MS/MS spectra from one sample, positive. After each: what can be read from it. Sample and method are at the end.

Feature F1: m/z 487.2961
375.1720 / 100 (C21H28O4P+); 319.1093 / 18 (C17H20O4P+); 431.2346 / 14 (C25H36O4P+ loss of C4H8)
[M+H]+ of C29H43O4P; best candidate, uncertain: CC(C)(C)c1cc2c(c(C(C)(C)C)c1)OP(=O)(O)Oc1c(cc(C(C)(C)C)cc1C(C)(C)C)C2. RT 338 s.
Chance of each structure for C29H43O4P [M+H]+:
CC(C)(C)c1cc2c(c(C(C)(C)C)c1)OP(=O)(O)Oc1c(cc(C(C)(C)C)cc1C(C)(C)C)C2 (0.54)
CC(C)(C)c1ccc2c(C(C)(C)C)c1Cc1c(C(C)(C)C)ccc(c1C(C)(C)C)OP(=O)(O)O2 (0.04)
COP1(=O)Oc2c(cc(C(C)(C)C)cc2C(C)(C)C)-c2cc(C(C)(C)C)cc(C(C)(C)C)c2O1 (0.04)
CC(C)(C)c1cc2c(c(C(C)(C)C)c1)Cc1c(cc(C(C)(C)C)cc1C(C)(C)C)OP(=O)(O)O2 (0.04)
not listed (0.34)

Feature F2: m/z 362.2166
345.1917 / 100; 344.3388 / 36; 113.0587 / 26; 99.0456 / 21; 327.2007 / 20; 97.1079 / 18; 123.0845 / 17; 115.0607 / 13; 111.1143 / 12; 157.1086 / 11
Ion formula C17H32NO7+; adduct and structure open. A better scan would help confirm this. RT 359 s.

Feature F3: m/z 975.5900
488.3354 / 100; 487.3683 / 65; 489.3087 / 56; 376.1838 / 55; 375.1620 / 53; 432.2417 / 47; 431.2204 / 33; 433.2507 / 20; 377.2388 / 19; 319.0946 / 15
Ion formula probably C58H87O8P2+. The selected precursor is its M+2 isotope peak. RT 367 s.

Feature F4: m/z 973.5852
487.3294 / 100 (C23H53O6P2+); 375.1731 / 53; 431.2301 / 46; 319.2245 / 12; 263.1374 / 6; 488.0305 / 5
Ion formula probably C58H87O8P2+. A better scan would help confirm this. RT 371 s.
Chance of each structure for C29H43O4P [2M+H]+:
CC(C)(C)c1cc2c(c(C(C)(C)C)c1)OP(=O)(O)Oc1c(cc(C(C)(C)C)cc1C(C)(C)C)C2 (0.30)
not listed (0.70)

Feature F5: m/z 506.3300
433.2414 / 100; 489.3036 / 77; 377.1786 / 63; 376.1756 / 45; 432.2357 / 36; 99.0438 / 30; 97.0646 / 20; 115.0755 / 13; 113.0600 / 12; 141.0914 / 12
Neutral losses: NH3 to 489.3036. Small ions: 141.0914 C8H13O2+, 115.0755 C6H11O2+, 113.0600 C6H9O2+, 99.0438 C5H7O2+, 97.0646 C6H9O+. Formula: undetermined. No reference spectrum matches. RT 372 s.

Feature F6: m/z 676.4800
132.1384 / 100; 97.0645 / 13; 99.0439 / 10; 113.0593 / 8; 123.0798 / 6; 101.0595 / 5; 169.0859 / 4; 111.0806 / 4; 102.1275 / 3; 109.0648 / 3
Small ions: 132.1384 C7H18NO+, 113.0593 C6H9O2+, 101.0595 C5H9O2+, 99.0439 C5H7O2+, 97.0645 C6H9O+. Formula: undetermined. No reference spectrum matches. RT 377 s.

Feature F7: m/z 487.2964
375.1720 / 100 (C21H28O4P+); 319.1092 / 19 (C17H20O4P+); 431.2344 / 14 (C25H36O4P+ loss of C4H8)
[M+H]+ of C29H43O4P; best candidate, uncertain: CC(C)(C)c1cc2c(c(C(C)(C)C)c1)OP(=O)(O)Oc1c(cc(C(C)(C)C)cc1C(C)(C)C)C2. Class: Organic phosphoric acids and derivatives. RT 378 s.
Chance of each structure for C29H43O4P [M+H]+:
CC(C)(C)c1cc2c(c(C(C)(C)C)c1)OP(=O)(O)Oc1c(cc(C(C)(C)C)cc1C(C)(C)C)C2 (0.54)
CC(C)(C)c1ccc2c(C(C)(C)C)c1Cc1c(C(C)(C)C)ccc(c1C(C)(C)C)OP(=O)(O)O2 (0.04)
COP1(=O)Oc2c(cc(C(C)(C)C)cc2C(C)(C)C)-c2cc(C(C)(C)C)cc(C(C)(C)C)c2O1 (0.04)
CC(C)(C)c1cc2c(c(C(C)(C)C)c1)Cc1c(cc(C(C)(C)C)cc1C(C)(C)C)OP(=O)(O)O2 (0.04)
not listed (0.34)

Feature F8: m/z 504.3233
375.1722 / 100 (C21H28O4P+); 431.2348 / 60 (C25H36O4P+ loss of C4H11N); 487.2965 / 16 (C29H44O4P+ loss of NH3); 319.1088 / 8 (C17H20O4P+); 99.0440 / 4; 97.0646 / 4; 123.0808 / 2; 113.0599 / 2
Ion formula probably C29H47NO4P+. RT 379 s.
Chance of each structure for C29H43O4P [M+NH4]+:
CC(C)(C)c1cc2c(c(C(C)(C)C)c1)OP(=O)(O)Oc1c(cc(C(C)(C)C)cc1C(C)(C)C)C2 (0.47)
not listed (0.53)

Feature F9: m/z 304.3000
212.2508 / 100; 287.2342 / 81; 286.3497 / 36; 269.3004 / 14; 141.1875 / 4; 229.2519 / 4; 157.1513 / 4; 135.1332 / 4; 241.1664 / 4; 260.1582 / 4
Ion formula probably C21H38N+. A better scan would help confirm this. RT 383 s.

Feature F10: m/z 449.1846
117.0100 / 100; 243.0186 / 81 (C6H13O6P2+); 147.0208 / 51 (C5H8O3P+); 165.0313 / 29 (C5H10O4P+); 417.1593 / 18 (C19H31O6P2+ loss of CH4O); 213.0080 / 17 (C5H11O5P2+); 361.0968 / 15 (C15H23O6P2+ loss of C5H12O); 179.0470 / 14 (C6H12O4P+); 149.0363 / 13 (C5H10O3P+); 353.1879 / 8 (C19H30O4P+ loss of CH5O3P)
Ion formula probably C20H35O7P2+. RT 385 s.

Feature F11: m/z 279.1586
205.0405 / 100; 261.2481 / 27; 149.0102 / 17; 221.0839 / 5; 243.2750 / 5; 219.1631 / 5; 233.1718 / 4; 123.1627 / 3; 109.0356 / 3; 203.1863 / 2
Ion formula C16H23O4+; adduct and structure open. A better scan would help confirm this. Some main peaks are unassigned, so the spectrum may be mixed. RT 386 s.

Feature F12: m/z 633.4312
133.0860 / 100 (C6H13O3+); 291.2323 / 84 (C19H31O2+); 247.2060 / 40 (C17H27O+); 165.0912 / 36 (C10H13O2+); 177.1123 / 26 (C8H17O4+); 121.0648 / 20 (C8H9O+); 209.1175 / 17 (C12H17O3+); 447.2600 / 15 (C22H39O9+); 147.0804 / 10 (C10H11O+); 573.3993 / 9 (C31H57O9+ loss of CH4N2O)
Ion formula probably C32H61N2O10+. RT 392 s.
Chance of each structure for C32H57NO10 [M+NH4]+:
CCCCCCCCCc1ccc(OCCOCCOCCOCCOCCOCCOCCOCCOC(N)=O)cc1 (in silico) (0.18)
not listed (0.82)

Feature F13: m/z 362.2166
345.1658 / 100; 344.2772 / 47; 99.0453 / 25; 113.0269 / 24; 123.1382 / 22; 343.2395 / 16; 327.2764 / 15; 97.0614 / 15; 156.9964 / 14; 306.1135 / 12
Ion formula C17H32NO7+; adduct and structure open. A better scan would help confirm this. Some main peaks are unassigned, so the spectrum may be mixed. RT 396 s.

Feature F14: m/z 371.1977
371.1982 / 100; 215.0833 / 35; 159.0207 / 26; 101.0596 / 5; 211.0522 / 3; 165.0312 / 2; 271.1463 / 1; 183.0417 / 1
Likely metal adduct ion. RT 397 s.

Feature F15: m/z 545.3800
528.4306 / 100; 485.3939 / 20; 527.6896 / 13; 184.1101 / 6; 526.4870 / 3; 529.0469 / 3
Ion formula probably C28H53N2O8+. A better scan would help confirm this. Some main peaks are unassigned, so the spectrum may be mixed. RT 402 s.

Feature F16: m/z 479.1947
273.0290 / 100 (C7H15O7P2+); 117.0100 / 52; 127.0155 / 50 (C2H8O4P+); 147.0208 / 38 (C5H8O3P+); 179.0469 / 29 (C6H12O4P+); 243.0184 / 24 (C6H13O6P2+); 209.0575 / 22 (C7H14O5P+); 353.1877 / 20 (C19H30O4P+); 479.1905 / 17 (C21H37O8P2+ (precursor)); 323.1773 / 12 (C18H28O3P+)
C21H37O8P2+; most likely C21H36O8P2 as [M+H]+. No structure assigned. RT 402 s.
Chance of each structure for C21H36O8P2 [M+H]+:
COP(=O)(OC)OCC1(CO)COP(Oc2ccc(C(C)(C)C)cc2C(C)(C)C)OC1 (in silico) (0.13)
not listed (0.87)

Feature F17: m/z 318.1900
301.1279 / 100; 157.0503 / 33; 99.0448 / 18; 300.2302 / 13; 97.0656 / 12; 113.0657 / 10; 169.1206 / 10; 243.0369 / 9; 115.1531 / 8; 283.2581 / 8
Ion formula C15H28NO6+; adduct and structure open. A better scan would help confirm this. Some main peaks are unassigned, so the spectrum may be mixed. RT 406 s.

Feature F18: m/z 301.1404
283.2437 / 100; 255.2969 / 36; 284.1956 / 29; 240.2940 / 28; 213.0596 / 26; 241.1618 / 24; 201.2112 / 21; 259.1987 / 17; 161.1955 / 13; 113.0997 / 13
Ion formula C16H22NaO4+; adduct and structure open. Another ion of the same compound would help confirm this. Some main peaks are unassigned, so the spectrum may be mixed. RT 408 s.

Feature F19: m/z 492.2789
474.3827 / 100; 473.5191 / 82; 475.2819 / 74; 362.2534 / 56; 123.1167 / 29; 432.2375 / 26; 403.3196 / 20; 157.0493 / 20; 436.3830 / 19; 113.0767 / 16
Ion formula C23H42NO10+; adduct and structure open. A better scan would help confirm this. Some main peaks are unassigned, so the spectrum may be mixed. RT 410 s.

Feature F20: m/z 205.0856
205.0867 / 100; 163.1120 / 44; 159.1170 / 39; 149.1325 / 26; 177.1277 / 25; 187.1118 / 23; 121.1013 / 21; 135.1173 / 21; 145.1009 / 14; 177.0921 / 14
Ion formula probably C12H13O3+. A better scan would help confirm this. RT 411 s.

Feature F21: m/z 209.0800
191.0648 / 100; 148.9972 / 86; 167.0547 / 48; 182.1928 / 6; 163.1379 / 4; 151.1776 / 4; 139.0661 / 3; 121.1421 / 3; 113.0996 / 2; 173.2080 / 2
Ion formula C11H13O4+; adduct and structure open. A better scan would help confirm this. Some main peaks are unassigned, so the spectrum may be mixed. RT 413 s.

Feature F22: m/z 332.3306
332.3314 / 100 (C23H42N+ (precursor)); 119.0855 / 76 (C9H11+); 212.2374 / 32 (C14H30N+)
[M]+ of C23H42N; probably dodecyl-[(4-ethylphenyl)methyl]-dimethylazanium, CCCCCCCCCCCC[N+](C)(C)Cc1ccc(CC)cc1 or a near isomer. Class: Benzene and substituted derivatives. RT 415 s.
Chance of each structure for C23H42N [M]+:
dodecyl-[(4-ethylphenyl)methyl]-dimethylazanium, CCCCCCCCCCCC[N+](C)(C)Cc1ccc(CC)cc1 (0.72)
not listed (0.28)

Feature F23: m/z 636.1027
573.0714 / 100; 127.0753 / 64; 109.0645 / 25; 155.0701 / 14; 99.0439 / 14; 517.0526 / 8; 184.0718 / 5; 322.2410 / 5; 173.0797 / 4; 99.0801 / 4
Small ions: 155.0701 C8H11O3+, 127.0753 C7H11O2+, 109.0645 C7H9O+, 99.0439 C5H7O2+. Formula: undetermined. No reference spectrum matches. RT 416 s.

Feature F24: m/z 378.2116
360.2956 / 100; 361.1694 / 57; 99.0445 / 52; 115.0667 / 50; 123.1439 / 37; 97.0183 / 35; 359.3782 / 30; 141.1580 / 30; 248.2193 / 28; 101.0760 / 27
Ion formula probably C17H32NO8+. A better scan would help confirm this. Some main peaks are unassigned, so the spectrum may be mixed. RT 417 s.

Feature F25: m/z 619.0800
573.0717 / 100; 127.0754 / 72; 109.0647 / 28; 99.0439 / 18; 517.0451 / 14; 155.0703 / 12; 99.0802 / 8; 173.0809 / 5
Small ions: 155.0703 C8H11O3+, 127.0754 C7H11O2+, 109.0647 C7H9O+, 99.0802 C6H11O+, 99.0439 C5H7O2+. Formula: undetermined. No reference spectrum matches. RT 418 s.

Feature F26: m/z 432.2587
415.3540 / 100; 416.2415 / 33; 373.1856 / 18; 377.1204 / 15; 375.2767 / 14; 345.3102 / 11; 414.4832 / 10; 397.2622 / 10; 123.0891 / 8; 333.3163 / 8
Ion formula probably C21H38NO8+. A better scan would help confirm this. Some main peaks are unassigned, so the spectrum may be mixed. RT 436 s.

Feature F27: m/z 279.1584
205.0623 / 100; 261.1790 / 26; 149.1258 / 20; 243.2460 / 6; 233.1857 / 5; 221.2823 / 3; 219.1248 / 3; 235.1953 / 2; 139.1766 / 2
Ion formula C16H23O4+; adduct and structure open. A better scan would help confirm this. Some main peaks are unassigned, so the spectrum may be mixed. RT 437 s.

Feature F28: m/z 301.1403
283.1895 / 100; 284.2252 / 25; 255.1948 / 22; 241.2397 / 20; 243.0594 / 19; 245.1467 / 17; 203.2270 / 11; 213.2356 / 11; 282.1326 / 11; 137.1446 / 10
Ion formula probably C16H22NaO4+. Some main peaks are unassigned, so the spectrum may be mixed. RT 441 s.

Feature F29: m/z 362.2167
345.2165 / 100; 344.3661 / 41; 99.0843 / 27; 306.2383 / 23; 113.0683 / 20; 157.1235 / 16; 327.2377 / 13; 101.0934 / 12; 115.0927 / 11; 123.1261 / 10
Ion formula C17H32NO7+; adduct and structure open. A better scan would help confirm this. Some main peaks are unassigned, so the spectrum may be mixed. RT 442 s.

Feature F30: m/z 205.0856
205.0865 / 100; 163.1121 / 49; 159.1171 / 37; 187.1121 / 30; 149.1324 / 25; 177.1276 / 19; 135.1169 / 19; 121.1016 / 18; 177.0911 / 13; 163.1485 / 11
Ion formula probably C12H13O3+. A better scan would help confirm this. RT 444 s.

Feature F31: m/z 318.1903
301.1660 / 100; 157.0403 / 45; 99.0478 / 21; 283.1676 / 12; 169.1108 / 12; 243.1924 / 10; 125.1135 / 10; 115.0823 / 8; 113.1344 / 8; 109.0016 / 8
Ion formula probably C15H28NO6+. A better scan would help confirm this. RT 446 s.

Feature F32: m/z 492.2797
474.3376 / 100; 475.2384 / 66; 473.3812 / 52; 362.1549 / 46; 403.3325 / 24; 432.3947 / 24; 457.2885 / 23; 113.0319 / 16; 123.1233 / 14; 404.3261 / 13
Ion formula C23H42NO10+; adduct and structure open. A better scan would help confirm this. Some main peaks are unassigned, so the spectrum may be mixed. RT 446 s.

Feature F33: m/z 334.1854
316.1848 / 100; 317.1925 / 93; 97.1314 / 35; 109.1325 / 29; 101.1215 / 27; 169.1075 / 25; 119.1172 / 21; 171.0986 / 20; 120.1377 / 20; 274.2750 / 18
Small ions: 119.1172 C5H15N2O+. Formula: undetermined. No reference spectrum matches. RT 452 s.

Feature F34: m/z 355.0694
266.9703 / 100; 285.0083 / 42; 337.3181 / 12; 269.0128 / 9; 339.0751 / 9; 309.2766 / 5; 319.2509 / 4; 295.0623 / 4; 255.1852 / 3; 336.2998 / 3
Likely siloxane background ion. A better scan would help confirm this. RT 455 s.

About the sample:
Species: Homo sapiens
Instrument: LTQ Orbitrap Velos
Preparation in this study: Lipids extracted from cell monolayers by chloroform/methanol (MPLEx); lipid phase analysed by LC-MS/MS on an LTQ Orbitrap Velos, positive mode.
Material: hepatocarcinoma cell line cells
Extract: chloroform/methanol lipid phase (MPLEx)
Time: 0 h
Method: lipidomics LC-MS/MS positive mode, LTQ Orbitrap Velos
Treatment: mock infection (no virus)
Data set: Hepatocarcinoma cell line Lipidome response to Ebola (GNPS)
